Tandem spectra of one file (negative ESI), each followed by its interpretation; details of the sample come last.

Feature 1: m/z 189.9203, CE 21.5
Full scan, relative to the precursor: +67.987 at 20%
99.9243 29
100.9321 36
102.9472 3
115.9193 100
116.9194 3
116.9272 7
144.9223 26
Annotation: Reads as inorganic or metal-containing ion. Confidence 0.80. It comes off at 226 s.

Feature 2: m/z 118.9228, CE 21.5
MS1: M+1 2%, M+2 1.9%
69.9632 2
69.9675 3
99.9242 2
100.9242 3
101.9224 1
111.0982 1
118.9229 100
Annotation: Reads as inorganic or metal-containing ion. Confidence 0.80. It comes off at 226 s.

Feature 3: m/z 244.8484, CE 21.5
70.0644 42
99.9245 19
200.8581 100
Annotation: Reads as inorganic or metal-containing ion. Confidence 0.80. It comes off at 226 s.

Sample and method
Organism or sample type: Solanum lycopersicum
MS platform: Thermo Q Exactive Plus Orbitrap
Preparation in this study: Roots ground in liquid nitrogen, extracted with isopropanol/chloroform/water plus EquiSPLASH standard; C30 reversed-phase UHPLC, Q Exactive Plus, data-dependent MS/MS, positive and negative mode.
Material: roots
Method: C30 reversed phase, negative mode
Treatment: control (no waterlogging)
Strain: Moneymaker
Extract: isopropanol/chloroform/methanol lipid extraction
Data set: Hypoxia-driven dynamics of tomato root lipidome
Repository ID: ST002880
